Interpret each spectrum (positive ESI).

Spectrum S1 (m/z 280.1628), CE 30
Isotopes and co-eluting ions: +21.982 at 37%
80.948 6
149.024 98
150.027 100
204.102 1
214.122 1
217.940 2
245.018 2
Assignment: The ion is C16H23O4+. What was isolated is the M+1 isotope of that ion. It comes off at 2 s.

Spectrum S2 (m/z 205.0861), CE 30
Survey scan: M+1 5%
84.960 2
121.028 1
149.024 100 C8H5O3+ loss of C4H8
Assignment: Best ion formula, uncertain: C12H13O3+. It comes off at 5 s.

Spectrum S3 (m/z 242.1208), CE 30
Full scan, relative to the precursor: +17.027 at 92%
106.065 12 C7H8N+
196.080 2 C10H14NOS+ loss of C2H6O
214.091 2 C10H16NO2S+ loss of C2H4
219.268 2
238.259 1
242.121 100 C12H20NO2S+ precursor
Assignment: Best ion formula, uncertain: C12H20NO2S+. A better scan would help confirm this. It comes off at 5 s.

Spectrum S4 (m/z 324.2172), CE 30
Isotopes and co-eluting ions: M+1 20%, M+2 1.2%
80.948 4
85.902 3
149.023 100 C8H5O3+
205.086 14
218.063 4
218.083 4
234.123 3
Assignment: C18H30NO4+; most likely C18H26O4 as [M+NH4]+. No structure assigned. Likely class: Benzene and substituted derivatives. It comes off at 7 s.
Chance of each structure for C18H26O4 [M+NH4]+: 1-O-butyl 2-O-hexyl benzene-1,2-dicarboxylate, CCCCCCOC(=O)c1ccccc1C(=O)OCCCC (12%) | other (88%)

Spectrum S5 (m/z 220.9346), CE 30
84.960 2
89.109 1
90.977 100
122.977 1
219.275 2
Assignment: Likely inorganic or metal-containing ion. It comes off at 8 s.

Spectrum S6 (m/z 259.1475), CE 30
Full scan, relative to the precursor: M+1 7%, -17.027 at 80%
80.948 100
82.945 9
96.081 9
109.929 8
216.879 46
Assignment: Best ion formula, uncertain: C12H23N2O2S+. Another ion of the same compound would help confirm this. It comes off at 8 s.

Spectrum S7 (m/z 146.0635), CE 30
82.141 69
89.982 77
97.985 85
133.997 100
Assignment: Best ion formula, uncertain: C6H12NOS+. Some main peaks are unassigned, so the spectrum may be mixed. It comes off at 11 s.

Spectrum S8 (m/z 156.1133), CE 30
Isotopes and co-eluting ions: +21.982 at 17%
84.081 13 C5H10N+ loss of C2H4N2O
111.092 100 C6H11N2+ loss of CH3NO
112.076 6 C6H10NO+ loss of CH4N2
156.114 15 C7H14N3O+ precursor
Assignment: C7H14N3O+; most likely C7H13N3O as [M+H]+. No structure assigned. Likely class: Carboxylic acids and derivatives. It comes off at 14 s.

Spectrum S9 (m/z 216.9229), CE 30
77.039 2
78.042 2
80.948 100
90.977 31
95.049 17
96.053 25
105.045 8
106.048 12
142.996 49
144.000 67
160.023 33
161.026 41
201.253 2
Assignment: Likely salt cluster ion: C2O2ClF3Na3+. The spectrum may be mixed. It comes off at 14 s.

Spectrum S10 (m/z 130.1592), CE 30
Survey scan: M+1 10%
74.097 11 C4H12N+ loss of C4H8
84.431 2
88.112 54 C5H14N+ loss of C3H6
98.332 2
102.397 2
130.159 100 C8H20N+ precursor
Assignment: The ion is C8H20N+. Likely class: Organonitrogen compounds. It comes off at 14 s.

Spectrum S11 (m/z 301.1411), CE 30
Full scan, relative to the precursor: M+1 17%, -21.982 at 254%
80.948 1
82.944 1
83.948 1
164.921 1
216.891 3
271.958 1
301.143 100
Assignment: The ion is C16H22NaO4+. Another ion of the same compound would help confirm this. It comes off at 18 s.

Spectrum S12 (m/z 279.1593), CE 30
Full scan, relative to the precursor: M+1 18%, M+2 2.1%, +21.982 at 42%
80.948 8
90.977 1
149.024 100 C8H5O3+
205.086 2
Assignment: [M+H]+ of C16H22O4; a weak lead is Dibutyl phthalate, CCCCOC(=O)c1ccccc1C(=O)OCCCC or something close to it. Likely class: Benzene and substituted derivatives. It comes off at 19 s.
Chance of each structure for C16H22O4 [M+H]+: Dibutyl phthalate, CCCCOC(=O)c1ccccc1C(=O)OCCCC (47%) | Diisobutyl phthalate, CC(C)COC(=O)c1ccccc1C(=O)OCC(C)C (3%) | other (50%)

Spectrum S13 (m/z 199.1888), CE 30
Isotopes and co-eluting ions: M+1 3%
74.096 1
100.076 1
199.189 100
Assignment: Best ion formula, uncertain: C12H24NO+. What was isolated is the M+1 isotope of that ion. It comes off at 20 s.

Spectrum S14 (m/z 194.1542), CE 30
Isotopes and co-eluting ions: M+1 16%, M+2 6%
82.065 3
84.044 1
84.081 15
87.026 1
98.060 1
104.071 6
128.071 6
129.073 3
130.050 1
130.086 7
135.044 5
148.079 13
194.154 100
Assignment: Best ion formula, uncertain: C12H20NO+. It comes off at 23 s.

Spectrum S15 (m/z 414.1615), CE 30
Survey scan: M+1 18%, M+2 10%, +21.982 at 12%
82.065 5 C5H8N+
83.073 12
85.029 9 C4H5O2+
93.070 4
95.086 4
96.081 78 C6H10N+
96.978 6 CH5OS2+
108.081 3
110.097 20 C7H12N+
121.101 2
134.097 24 C9H12N+
136.062 8
136.112 37 C9H14N+
137.120 3
138.128 100 C9H16N+
145.050 3
170.100 24 C9H16NS+
184.116 81 C10H18NS+
185.124 26
202.126 10 C10H20NOS+
203.110 3
252.109 86 C10H22NO2S2+
Assignment: C16H32NO7S2+; most likely C16H31NO7S2 as [M+H]+. No structure assigned. Likely class: Organooxygen compounds. It comes off at 23 s.
Chance of each structure for C16H31NO7S2 [M+H]+: CS(=O)CCCCCCCCC(=NO)SC1OC(CO)C(O)C(O)C1O (15%) | other (85%)

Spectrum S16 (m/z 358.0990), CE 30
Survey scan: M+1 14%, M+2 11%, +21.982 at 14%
85.011 3
85.029 6 C4H5O2+
87.026 19 C4H7S+
89.042 3
98.060 4
102.037 3
114.037 3
117.037 3
119.049 4 C8H7O+
128.053 16 C6H10NS+
129.037 4 C6H9OS+
129.061 6
130.033 10 C5H8NOS+
130.050 9 C5H8NO3+
132.048 46 C5H10NOS+
146.063 2
147.044 7 C9H7O2+
147.077 20
175.039 32 C10H7O3+
196.046 56 C6H14NO2S2+
207.066 100 C11H11O4+
212.955 2
Assignment: [M+H]+ of C12H23NO7S2; a weak lead is CS(=O)CCCCC(=NO)SC1OC(CO)C(O)C(O)C1O or something close to it. Likely class: Organooxygen compounds. A better scan would help confirm this. It comes off at 23 s.
Chance of each structure for C12H23NO7S2 [M+H]+: CS(=O)CCCCC(=NO)SC1OC(CO)C(O)C(O)C1O (37%) | other (63%)

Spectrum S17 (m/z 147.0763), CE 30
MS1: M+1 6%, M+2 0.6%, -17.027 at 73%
84.045 100 C4H6NO+ loss of CH5NO2
84.652 7
88.806 6
124.116 7
130.050 83 C5H8NO3+ loss of NH3
Assignment: [M+H]+ of C5H10N2O3, probably Glutamine, NC(=O)CCC(N)C(=O)O. It comes off at 23 s.
Chance of each structure for C5H10N2O3 [M+H]+: Glutamine, NC(=O)CCC(N)C(=O)O (89%) | other (11%)

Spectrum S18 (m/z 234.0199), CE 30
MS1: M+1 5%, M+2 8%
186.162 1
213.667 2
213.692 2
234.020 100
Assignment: The ion is C6H13KNO4S+. Another ion of the same compound would help confirm this. It comes off at 24 s.

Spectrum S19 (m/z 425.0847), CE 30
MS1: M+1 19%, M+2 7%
263.032 10 C14H8NaO4+
281.046 2
425.084 100 C20H18NaO9+ precursor
Assignment: C20H18NaO9+; most likely C20H18O9 as [M+Na]+. No structure assigned. A better scan would help confirm this. It comes off at 24 s.
Chance of each structure for C20H18O9 [M+Na]+: Alizarin-2-glucopyranoside, O=C1c2ccccc2C(=O)c2c1ccc(OC1OC(CO)C(O)C(O)C1O)c2O (26%) | O=C1c2cccc(O)c2C(=O)c2c(OC3OC(CO)C(O)C(O)C3O)cccc21 (3%) | other (71%)

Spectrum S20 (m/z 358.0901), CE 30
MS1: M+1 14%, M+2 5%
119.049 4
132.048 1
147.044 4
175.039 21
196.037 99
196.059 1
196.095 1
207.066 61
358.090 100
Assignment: Likely metal adduct ion. It comes off at 24 s.

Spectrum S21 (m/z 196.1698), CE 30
70.065 1 C4H8N+
100.076 11 C5H10NO+ loss of C7H12
108.011 2
114.092 5 C6H12NO+ loss of C6H10
128.053 1
132.048 1
152.037 2
196.170 100 C12H22NO+ precursor
Assignment: The ion is C12H22NO+. A better scan would help confirm this. The spectrum may be mixed. It comes off at 25 s.

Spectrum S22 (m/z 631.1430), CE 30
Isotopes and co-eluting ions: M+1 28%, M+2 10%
127.039 3
147.044 1
175.040 19 C10H7O3+
180.184 1
207.043 2
207.066 75 C11H11O4+
218.126 3
245.020 2
351.108 4
369.118 7 C17H21O9+
382.031 2
407.074 100 C17H20KO9+
407.120 2
631.143 69 C28H32KO14+ precursor
Assignment: [M+K]+ of C28H32O14; a weak lead is Disinapoyl Hexoside, COc1cc(C=CC(=O)OC2OC(CO)C(O)C(O)C2OC(=O)C=Cc2cc(OC)c(O)c(OC)c2)cc(OC)c1O or something close to it. Likely class: Cinnamic acids and derivatives. It comes off at 25 s.
Chance of each structure for C28H32O14 [M+K]+: Disinapoyl Hexoside, COc1cc(C=CC(=O)OC2OC(CO)C(O)C(O)C2OC(=O)C=Cc2cc(OC)c(O)c(OC)c2)cc(OC)c1O (50%) | COc1cc(C=CC(=O)OC2OC(CO)C(O)C(OC(=O)C=Cc3cc(OC)c(O)c(OC)c3)C2O)cc(OC)c1O (9%) | COc1cc(C=CC(=O)OCC2OC(OC(=O)C=Cc3cc(OC)c(O)c(OC)c3)C(O)C(O)C2O)cc(OC)c1O (4%) | other (37%)

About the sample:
Species: Arabidopsis thaliana
Instrument: Thermo Q Exactive HF hybrid Orbitrap
Method: lipidomics, CSH C18, positive mode
Material: plant tissue
Title: Arabidopsis Nit1 knockout metabolomics
